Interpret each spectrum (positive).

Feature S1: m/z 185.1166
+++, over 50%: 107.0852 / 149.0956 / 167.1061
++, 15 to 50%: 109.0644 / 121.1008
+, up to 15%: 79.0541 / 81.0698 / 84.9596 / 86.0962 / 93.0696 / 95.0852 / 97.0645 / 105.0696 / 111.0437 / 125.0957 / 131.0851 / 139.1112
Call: Losses from the precursor: H2O to 167.1061, 2 H2O to 149.0956, CH2O2 to 139.1112, CH2O2 + H2O to 121.1008. Small ions: 121.1008 C9H13+, 111.0437 C6H7O2+, 109.0644 C7H9O+, 107.0852 C8H11+, 95.0852 C7H11+, 93.0696 C7H9+, 81.0698 C6H9+, 79.0541 C6H7+. Retention 132 s.

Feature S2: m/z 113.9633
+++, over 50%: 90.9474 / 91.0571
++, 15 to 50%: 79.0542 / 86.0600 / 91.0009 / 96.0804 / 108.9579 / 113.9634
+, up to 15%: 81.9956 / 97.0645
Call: Unassigned. Retention 132 s.

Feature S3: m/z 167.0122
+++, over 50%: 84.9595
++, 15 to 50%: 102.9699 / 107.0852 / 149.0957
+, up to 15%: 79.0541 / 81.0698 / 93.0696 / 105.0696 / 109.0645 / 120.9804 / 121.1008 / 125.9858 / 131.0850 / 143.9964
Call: Reads as inorganic or metal-containing ion. This scan alone may not settle the call. Retention 133 s.

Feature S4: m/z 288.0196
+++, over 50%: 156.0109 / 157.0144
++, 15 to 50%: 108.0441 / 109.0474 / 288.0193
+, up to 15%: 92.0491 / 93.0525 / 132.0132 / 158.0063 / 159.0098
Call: Tentatively Cc1onc(NS(=O)(=O)c2ccc(N)cc2)c1Cl (C10H10ClN3O3S, [M+H]+). Retention 135 s.
Annotated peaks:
- 288.0193 C10H11ClN3O3S+ (precursor)
- 159.0098 C6H7O3S+
- 156.0109 C6H6NO2S+
- 108.0441 C6H6NO+
- 92.0491 C6H6N+
Structure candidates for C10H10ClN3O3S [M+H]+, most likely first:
- 0.65 Cc1onc(NS(=O)(=O)c2ccc(N)cc2)c1Cl
- 0.35 something else

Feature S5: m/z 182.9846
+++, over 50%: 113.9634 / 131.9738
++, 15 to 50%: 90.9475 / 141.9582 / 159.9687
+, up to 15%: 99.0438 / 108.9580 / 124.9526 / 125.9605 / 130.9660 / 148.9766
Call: Reads as inorganic or metal-containing ion. Retention 138 s.

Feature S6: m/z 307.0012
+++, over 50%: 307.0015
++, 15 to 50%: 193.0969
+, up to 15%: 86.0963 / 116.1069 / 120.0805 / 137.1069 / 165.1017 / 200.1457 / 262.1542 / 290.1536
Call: Composition C10H9ClN4NaO2S+; not identified further. Another ion of the same compound would help confirm this. Retention 142 s.

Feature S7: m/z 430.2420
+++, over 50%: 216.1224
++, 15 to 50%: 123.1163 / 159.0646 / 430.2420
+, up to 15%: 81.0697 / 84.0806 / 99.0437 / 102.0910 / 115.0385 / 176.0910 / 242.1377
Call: Likely COC(=O)CCC(=O)OCCN1C(C)(C)CC(OC(=O)CCC(=O)OC)CC1(C)C (C21H35NO8, [M+H]+). Class: Carboxylic acids and derivatives. Retention 145 s.
Annotated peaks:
- 430.2420 C21H36NO8+ (precursor)
- 242.1377 C12H20NO4+
- 216.1224 C10H18NO4+
- 176.0910 C7H14NO4+
- 159.0646 C7H11O4+ (*CCOC(=O)CCC(=O)OC)
- 123.1163 C9H15+
- 115.0385 C5H7O3+ (*C(=O)CCC(=O)OC)
- 102.0910 C5H12NO+
- 99.0437 C5H7O2+
- 84.0806 C5H10N+ tetrahydropyridinium (piperidine type)
- 81.0697 C6H9+
Structure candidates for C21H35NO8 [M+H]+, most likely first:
- 0.78 COC(=O)CCC(=O)OCCN1C(C)(C)CC(OC(=O)CCC(=O)OC)CC1(C)C
- 0.22 something else

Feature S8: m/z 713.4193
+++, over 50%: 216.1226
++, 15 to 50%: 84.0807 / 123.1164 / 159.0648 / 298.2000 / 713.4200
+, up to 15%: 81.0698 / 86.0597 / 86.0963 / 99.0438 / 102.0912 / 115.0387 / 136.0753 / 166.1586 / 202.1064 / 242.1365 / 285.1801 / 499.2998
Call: Best ion formula, uncertain: C36H61N2O12+. Retention 147 s.
Annotated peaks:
- 713.4200 C36H61N2O12+ (precursor)
- 499.2998 C25H43N2O8+
- 298.2000 C16H28NO4+
- 285.1801 C14H25N2O4+
- 216.1226 C10H18NO4+
- 202.1064 C9H16NO4+
- 166.1586 C11H20N+
- 159.0648 C7H11O4+
- 136.0753 C8H10NO+
- 123.1164 C9H15+
- 115.0387 C5H7O3+
- 102.0912 C5H12NO+
- 99.0438 C5H7O2+
- 84.0807 C5H10N+
- 81.0698 C6H9+

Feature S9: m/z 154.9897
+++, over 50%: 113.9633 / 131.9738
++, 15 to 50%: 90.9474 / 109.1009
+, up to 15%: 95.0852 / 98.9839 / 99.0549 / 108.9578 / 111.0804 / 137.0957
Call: Likely iron adduct ion: FeC4H7N2O+. Retention 149 s.

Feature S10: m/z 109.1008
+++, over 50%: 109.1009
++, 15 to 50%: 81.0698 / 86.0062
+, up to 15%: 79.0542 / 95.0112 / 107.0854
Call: Composition C8H13+; not identified further. Retention 151 s.
Annotated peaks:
- 109.1009 C8H13+ (precursor)
- 81.0698 C6H9+
- 79.0542 C6H7+
Structure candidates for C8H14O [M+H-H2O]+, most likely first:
- 0.07 bicyclo[4.2.0]octan-1-ol, OC12CCCCC1CC2
- 0.03 1-prop-1-enylcyclopentan-1-ol, CC=CC1(O)CCCC1
- 0.90 something else

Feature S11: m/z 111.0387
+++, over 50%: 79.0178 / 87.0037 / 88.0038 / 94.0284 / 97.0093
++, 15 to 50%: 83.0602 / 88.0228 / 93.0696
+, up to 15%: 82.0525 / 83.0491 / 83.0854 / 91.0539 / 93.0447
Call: Unassigned. Retention 154 s.

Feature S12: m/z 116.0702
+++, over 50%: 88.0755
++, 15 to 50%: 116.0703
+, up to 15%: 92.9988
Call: Ion C5H10NO2+, likely [M+H]+ of C5H9NO2; structure open. Retention 154 s.
Annotated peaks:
- 116.0703 C5H10NO2+ (precursor)
- 88.0755 C4H10NO+

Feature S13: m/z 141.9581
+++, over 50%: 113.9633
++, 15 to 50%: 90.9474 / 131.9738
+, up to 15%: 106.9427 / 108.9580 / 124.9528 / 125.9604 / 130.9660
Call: Reads as inorganic or metal-containing ion. Retention 155 s.

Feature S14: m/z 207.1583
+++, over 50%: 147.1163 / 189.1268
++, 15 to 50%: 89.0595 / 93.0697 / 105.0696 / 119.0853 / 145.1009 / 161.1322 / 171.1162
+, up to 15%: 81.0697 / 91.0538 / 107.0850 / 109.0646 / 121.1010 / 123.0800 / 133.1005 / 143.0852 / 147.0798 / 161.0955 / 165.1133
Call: Composition C10H23O4+; not identified further. Some main peaks are unassigned, so the spectrum may be mixed. Retention 156 s.

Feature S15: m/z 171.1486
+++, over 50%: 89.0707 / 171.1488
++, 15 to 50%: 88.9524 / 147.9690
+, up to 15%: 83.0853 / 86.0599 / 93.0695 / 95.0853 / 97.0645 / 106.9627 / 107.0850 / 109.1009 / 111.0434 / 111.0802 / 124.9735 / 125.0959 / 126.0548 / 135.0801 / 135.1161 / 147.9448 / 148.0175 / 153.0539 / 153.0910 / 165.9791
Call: Ion C9H19N2O+, likely [M+H]+ of C9H18N2O; structure open. Retention 160 s.

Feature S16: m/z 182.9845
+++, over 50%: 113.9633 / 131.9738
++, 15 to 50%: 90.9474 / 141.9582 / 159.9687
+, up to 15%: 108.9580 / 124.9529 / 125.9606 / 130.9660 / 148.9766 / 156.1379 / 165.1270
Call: Reads as inorganic or metal-containing ion. Retention 161 s.

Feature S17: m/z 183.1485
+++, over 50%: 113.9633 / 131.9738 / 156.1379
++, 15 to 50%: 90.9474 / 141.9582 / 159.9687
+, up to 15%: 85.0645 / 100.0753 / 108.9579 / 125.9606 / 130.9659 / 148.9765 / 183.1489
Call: Best ion formula, uncertain: C10H19N2O+. The call may need more than this one scan. Some main peaks are unassigned, so the spectrum may be mixed. Retention 164 s.

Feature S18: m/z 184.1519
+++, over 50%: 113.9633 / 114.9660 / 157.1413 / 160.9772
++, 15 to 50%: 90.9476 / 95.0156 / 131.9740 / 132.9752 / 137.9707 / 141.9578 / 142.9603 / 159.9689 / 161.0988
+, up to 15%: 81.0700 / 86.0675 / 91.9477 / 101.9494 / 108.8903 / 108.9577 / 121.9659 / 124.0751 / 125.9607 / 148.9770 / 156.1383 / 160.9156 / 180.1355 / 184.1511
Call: Losses from the precursor: HCN to 157.1413. Retention 165 s.

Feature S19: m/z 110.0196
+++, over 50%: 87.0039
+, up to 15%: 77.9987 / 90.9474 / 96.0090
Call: Likely magnesium adduct ion: MgC2H4N3O+. Retention 166 s.

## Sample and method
Organism or sample type: Homo sapiens
Mass spectrometer: Q Exactive
Material: tooth powder
Method: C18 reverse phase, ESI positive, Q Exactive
Extract: methanol-water (1:1)
Clinical group: no disease reported
Study: phase2 1000 teeth
Tags: Teeth, Stains
Repository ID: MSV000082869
